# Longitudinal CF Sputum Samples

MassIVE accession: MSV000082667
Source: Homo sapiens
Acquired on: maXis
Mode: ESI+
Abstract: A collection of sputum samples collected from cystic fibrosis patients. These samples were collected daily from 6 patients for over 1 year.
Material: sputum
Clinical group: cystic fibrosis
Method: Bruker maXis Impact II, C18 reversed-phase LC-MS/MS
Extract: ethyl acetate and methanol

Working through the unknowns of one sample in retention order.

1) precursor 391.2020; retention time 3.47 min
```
70.0594;17
84.0755;9
86.0920;14
104.0472;16
120.0782;19
127.0840;100
129.1005;16
132.0981;19
136.0732;22
143.1172;30 C7H15N2O+
155.0776;8
166.0861;6 C9H12NO2+
175.0887;77 C7H15N2OS+
177.0835;7
189.1225;29 C8H17N2O3+
203.0836;15
229.1543;17 C11H21N2O3+ loss of C5H10N2O2S
330.1494;6
```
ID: Likely formula C16H30N4O5S ([M+H]+, ion C16H31N4O5S+). A better scan would help confirm this.

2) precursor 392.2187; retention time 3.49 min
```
70.0597;21
84.0394;3
84.0769;3
86.0918;4
91.0510;3
119.0463;4
120.0776;4
127.0835;4
129.1003;4
136.0737;52
137.0773;5
175.0876;5
183.1490;4 C10H19N2O+
229.1542;100 C11H21N2O3+ loss of C9H9NO2
230.1581;8
233.1296;11
261.1262;3
```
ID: [M+H]+ of C20H29N3O5; a weak lead is Tyr-Pro-Ile, CCC(C)C(NC(=O)C1CCCN1C(=O)C(N)Cc1ccc(O)cc1)C(=O)O or something close to it.
Structure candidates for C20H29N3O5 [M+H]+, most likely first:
- Tyr-Pro-Ile, CCC(C)C(NC(=O)C1CCCN1C(=O)C(N)Cc1ccc(O)cc1)C(=O)O 11%
- Tyr-Pro-Leu, CC(C)CC(NC(=O)C1CCCN1C(=O)C(N)Cc1ccc(O)cc1)C(=O)O 9%
- other 80%

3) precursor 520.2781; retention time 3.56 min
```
70.0598;38
86.0930;15
120.0780;67
129.1000;7
136.0702;6 C3H10N3O3+
143.1152;66
144.1179;7
157.1289;5
171.1126;47 C8H15N2O2+
172.1145;7
195.1094;6
203.1024;100 C8H15N2O4+
204.1037;16
217.1329;10 C13H17N2O+
249.1249;6
279.1341;99 C17H17N3O+•
280.1370;21
350.1745;21 C22H24NO3+ loss of C3H14N4O4
```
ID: Likely formula C25H37N5O7 ([M+H]+, ion C25H38N5O7+).

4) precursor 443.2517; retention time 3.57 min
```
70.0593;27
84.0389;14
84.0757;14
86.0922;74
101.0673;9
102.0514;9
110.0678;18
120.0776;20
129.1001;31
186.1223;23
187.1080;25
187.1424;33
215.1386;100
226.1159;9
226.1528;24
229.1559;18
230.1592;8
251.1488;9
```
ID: No annotation.

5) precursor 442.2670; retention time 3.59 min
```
70.0601;26
72.0746;16
86.0919;88
120.0777;12
129.0998;24
136.0719;8 C3H10N3O3+
141.0981;8
169.0962;8 C8H13N2O2+
186.1218;24
187.1047;12
187.1437;10 C9H19N2O2+
200.1369;13
201.1215;27 C9H17N2O3+
215.1020;14 C9H15N2O4+
215.1384;100 C10H19N2O3+
216.1375;8 C14H18NO+
229.1476;8
231.1689;10 C11H23N2O3+
```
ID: Tentative composition C20H36N5O6+.

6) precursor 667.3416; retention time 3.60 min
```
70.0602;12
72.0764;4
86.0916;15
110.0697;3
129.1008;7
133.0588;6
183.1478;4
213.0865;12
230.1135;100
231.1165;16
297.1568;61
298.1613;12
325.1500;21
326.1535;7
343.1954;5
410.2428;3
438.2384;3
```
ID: Tentative composition C29H47N8O10+.

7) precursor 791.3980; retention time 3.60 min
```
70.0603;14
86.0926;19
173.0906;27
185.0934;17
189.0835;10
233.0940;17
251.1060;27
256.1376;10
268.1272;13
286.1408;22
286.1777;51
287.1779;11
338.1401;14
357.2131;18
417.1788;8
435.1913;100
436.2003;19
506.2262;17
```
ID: Low-mass fragments fit 173.0906 C7H13N2O3+.

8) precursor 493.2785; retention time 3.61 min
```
70.0597;7
72.0760;11
84.0770;6
86.0927;25
110.0679;81
120.0781;22
136.0715;7 C3H10N3O3+
155.0878;6
156.0758;100 C6H10N3O2+
157.0748;5 C10H9N2+
166.0580;5
187.1065;7 C8H15N2O3+
197.1278;19 C10H17N2O2+
215.1374;12 C10H19N2O3+
234.1256;7 C17H16N+
235.1086;14 C15H13N3+•
269.1613;5
493.2808;15
```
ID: Tentative composition C23H37N6O6+.

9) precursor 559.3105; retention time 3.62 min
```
70.0595;5
84.0398;13
86.0921;18
101.0667;30
136.0735;6
156.0997;7
183.1135;6
196.1441;5 C10H18N3O+
197.1273;14 C10H17N2O2+
201.1223;100 C9H17N2O3+
202.1258;14
214.1534;8 C10H20N3O2+
215.1387;6 C10H19N2O3+
229.1183;27 C11H13N6+
242.1517;6
246.1439;5 C10H20N3O4+
313.1906;9
357.1767;12
```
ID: Likely formula C24H42N6O9 ([M+H]+, ion C24H43N6O9+).

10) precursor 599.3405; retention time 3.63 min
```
70.0596;10
86.0906;11
129.1015;9
155.0796;25 C5H9N5O+•
187.0719;12 C8H7N6+
203.1388;13 C9H19N2O3+
211.1441;15 C11H19N2O2+
256.1313;21 C16H18NO2+
268.1697;17
284.1243;100
285.1254;15
300.1564;12
369.2123;20 C17H29N4O5+
397.2081;44
398.2153;9 C20H32NO7+
486.2555;43
487.2545;12 C25H35N4O6+ loss of C2H12N2O3
599.3421;28 C27H47N6O9+ precursor
```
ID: Likely formula C27H46N6O9 ([M+H]+, ion C27H47N6O9+).

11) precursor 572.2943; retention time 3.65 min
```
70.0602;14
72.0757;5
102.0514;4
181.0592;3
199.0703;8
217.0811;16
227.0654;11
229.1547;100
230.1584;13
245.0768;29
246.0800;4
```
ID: Composition C25H42N5O10+; not identified further. A better scan would help confirm this.

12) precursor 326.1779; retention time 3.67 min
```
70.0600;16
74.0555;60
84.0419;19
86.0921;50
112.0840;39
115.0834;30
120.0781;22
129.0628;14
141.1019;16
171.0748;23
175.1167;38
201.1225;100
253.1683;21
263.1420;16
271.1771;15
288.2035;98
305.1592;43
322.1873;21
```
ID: Low-mass fragments fit 171.0748 C7H11N2O3+, 141.1019 C7H13N2O+.

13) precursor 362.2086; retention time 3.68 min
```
70.0583;22
73.0244;6
84.0780;12
86.0926;33
110.0689;14
120.0774;50
121.0786;10
132.0982;9
136.0733;5
141.0958;7
156.1012;15 C8H14NO2+
166.0828;6
183.1139;6
201.1227;73 C9H17N2O3+ loss of C10H11NO
202.1178;6 C8H16N3O3+ loss of C11H12O
215.1398;100 C13H17N3+•
216.1403;9
217.1326;6 C13H17N2O+ loss of C6H11NO3
```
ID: [M+H]+ of C19H27N3O4; a weak lead is Phe-Pro-Val, CC(C)C(NC(=O)C1CCCN1C(=O)C(N)Cc1ccccc1)C(=O)O or something close to it.
Structure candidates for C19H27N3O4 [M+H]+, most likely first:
- Phe-Pro-Val, CC(C)C(NC(=O)C1CCCN1C(=O)C(N)Cc1ccccc1)C(=O)O 61%
- other 39%

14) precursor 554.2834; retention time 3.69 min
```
74.0555;7
86.0921;28
116.0662;15
120.0768;17
129.0999;5
143.0787;10
161.0910;27 C6H13N2O3+
166.0857;28 C9H12NO2+
171.0747;12 C7H11N2O3+
173.1273;100 C8H17N2O2+
174.1312;10
189.0872;18
201.1221;30 C9H17N2O3+
249.1225;6 C13H17N2O3+
267.1335;15 C13H19N2O4+
270.1454;21
288.1549;6 C12H22N3O5+
318.1437;12 C16H20N3O4+
```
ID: Likely formula C25H39N5O9 ([M+H]+, ion C25H40N5O9+).
Structure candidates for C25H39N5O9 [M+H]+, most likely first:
- CC(C)CC(NC(=O)C(N)CO)C(=O)NC(CO)C(=O)NC(C(=O)NC(Cc1ccccc1)C(=O)O)C(C)O (in silico) 7%
- CCC(C)C(NC(=O)C(N)CO)C(=O)NC(CO)C(=O)NC(C(=O)NC(Cc1ccccc1)C(=O)O)C(C)O (in silico) 4%
- other 89%

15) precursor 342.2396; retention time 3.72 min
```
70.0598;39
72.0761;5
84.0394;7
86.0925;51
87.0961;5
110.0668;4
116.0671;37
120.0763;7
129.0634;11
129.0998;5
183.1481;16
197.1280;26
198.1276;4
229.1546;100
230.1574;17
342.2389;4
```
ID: diprotin A, CCC(C)C(N)C(=O)N1CCCC1C(=O)NC(C(=O)O)C(C)CC or a close isomer (C17H31N3O4, [M+H]+). Some main peaks are unassigned, so the spectrum may be mixed.

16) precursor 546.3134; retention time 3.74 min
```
86.0927;37
101.0663;10
102.0506;19
120.0783;9
132.0983;16
136.0736;13 C6H8N4+•
145.0950;73
173.0904;100 C7H13N2O3+
197.1263;16 C8H15N5O+•
201.0828;14
201.1214;10
215.1391;24
243.1352;12 C14H17N3O+•
244.1677;12 C16H22NO+
245.1839;13 C12H25N2O3+
274.1432;9 C16H20NO3+
302.1348;70 C14H22O7+•
303.1373;12
```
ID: Tentative composition C24H44N5O9+.

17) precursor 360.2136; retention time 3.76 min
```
70.0603;3
84.0758;4
86.0920;53
88.0337;4
98.0183;3
120.0772;4
138.0882;5
141.0997;15
156.0997;21
183.1140;6
184.0957;5 C9H14NO3+ loss of C7H16N2O3
201.1222;100 C9H17N2O3+ loss of C7H13NO3
202.1256;11
229.1197;3
```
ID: Likely formula C16H29N3O6 ([M+H]+, ion C16H30N3O6+). A better scan would help confirm this.

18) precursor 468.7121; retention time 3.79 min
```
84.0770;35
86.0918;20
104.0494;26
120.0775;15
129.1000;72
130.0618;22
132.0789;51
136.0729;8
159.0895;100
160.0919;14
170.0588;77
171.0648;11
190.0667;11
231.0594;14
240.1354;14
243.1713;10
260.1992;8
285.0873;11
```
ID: Low-mass fragments fit 104.0494 C7H6N+.

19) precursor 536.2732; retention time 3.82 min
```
84.0405;8
86.0923;22
102.0496;15
110.0655;17
120.0773;100
121.0814;11
129.0993;11
136.0748;14 C8H10NO+
177.0975;19 C5H13N4O3+
201.0862;9 C8H13N2O4+
205.0991;14
212.1023;8 C9H14N3O3+
240.0973;9 C10H14N3O4+
249.1270;16 C18H17O+
251.1001;27 C10H13N5O3+•
277.1192;9
318.1856;9
334.1429;9
```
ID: Likely formula C25H37N5O8 ([M+H]+, ion C25H38N5O8+).

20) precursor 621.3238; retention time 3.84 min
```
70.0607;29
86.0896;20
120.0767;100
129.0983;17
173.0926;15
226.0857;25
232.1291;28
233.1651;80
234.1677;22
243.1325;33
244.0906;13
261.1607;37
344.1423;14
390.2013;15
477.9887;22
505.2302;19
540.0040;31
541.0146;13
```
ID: Tentative composition C29H45N6O9+. A better scan would help confirm this.

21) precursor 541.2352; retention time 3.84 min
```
70.0603;11
86.0917;23
102.0495;14
120.0775;100
121.0802;12
129.0996;12
136.0735;12 C6H8N4+•
166.0846;46 C9H12NO2+
183.1472;11
185.0892;9
186.0910;7 C12H12NO+
249.1239;62 C16H15N3+•
250.1283;8
251.1025;24 C12H15N2O4+
252.1112;9 C15H14N3O+
267.1345;33 C16H17N3O+•
277.1168;47 C14H17N2O4+
279.0980;7
```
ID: Likely formula C24H36N4O8S ([M+H]+, ion C24H37N4O8S+). Likely class: Polypeptides. A better scan would help confirm this.
Structure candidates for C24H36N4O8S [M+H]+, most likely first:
- CSCCC(NC(=O)C(CC(C)C)NC(=O)C(Cc1ccc(O)cc1)NC(=O)C(N)CC(=O)O)C(=O)O (in silico) 7%
- CCC(C)C(NC(=O)C(Cc1ccc(O)cc1)NC(=O)C(N)CC(=O)O)C(=O)NC(CCSC)C(=O)O (in silico) 6%
- other 87%

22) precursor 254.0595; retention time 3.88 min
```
92.0454;27
93.0524;21
99.0517;15
107.0575;4
108.0408;100
109.0440;6
146.0704;5 C8H8N3+ loss of C2H4O3S
147.0775;13 C8H9N3+•
156.0092;91
157.0112;8
160.0854;16 C9H10N3+ loss of CH2O3S
188.0807;6 C10H10N3O+ loss of H2O2S
254.0596;10 C10H12N3O3S+ precursor
```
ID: Likely formula C10H11N3O3S ([M+H]+, ion C10H12N3O3S+). A better scan would help confirm this.

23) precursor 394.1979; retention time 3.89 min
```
84.0777;3
86.0914;41
110.0681;14
120.0775;30
129.0979;7
136.0728;5
141.0988;9
156.0992;39
157.1049;4
166.0609;4 C7H8N3O2+
166.0847;17 C9H12NO2+
183.1118;16 C9H15N2O2+
184.1020;5
201.1232;100 C9H17N2O3+ loss of C10H11NO3
202.1247;6
225.0991;5
235.1193;4
372.1732;4
```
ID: [M+H]+ of C19H27N3O6; a weak lead is Asp-Leu-Phe, CC(C)CC(NC(=O)C(N)CC(=O)O)C(=O)NC(Cc1ccccc1)C(=O)O or something close to it. A better scan would help confirm this.

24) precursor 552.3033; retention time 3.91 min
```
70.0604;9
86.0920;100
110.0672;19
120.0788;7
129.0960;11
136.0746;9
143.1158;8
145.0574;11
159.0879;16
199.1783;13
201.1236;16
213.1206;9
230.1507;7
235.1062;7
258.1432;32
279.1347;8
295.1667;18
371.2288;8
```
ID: Likely formula C26H41N5O8 ([M+H]+, ion C26H42N5O8+).

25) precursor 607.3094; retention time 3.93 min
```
70.0596;18
86.0921;57
120.0788;93
157.1319;100 C8H17N2O+
171.1101;16
177.1012;77 C10H13N2O+
178.1035;14
185.1269;90 C9H17N2O2+
201.0845;67 C6H11N5O3+•
205.0955;60 C11H13N2O2+
219.0961;18 C8H15N2O5+
242.1492;94 C11H20N3O3+
249.1222;30 C13H17N2O3+
263.1389;46 C14H19N2O3+
277.1190;40 C15H13N6+
318.1830;19 C22H24NO+
334.1408;28 C18H22O6+•
361.2280;33
```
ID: Likely formula C28H42N6O9 ([M+H]+, ion C28H43N6O9+).
Structure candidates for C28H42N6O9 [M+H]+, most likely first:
- CC(C)CC(NC(=O)C(C)N)C(=O)NCC(=O)NC(Cc1ccccc1)C(=O)NC(CCC(=O)O)C(=O)NC(C)C(=O)O (in silico) 11%
- other 89%
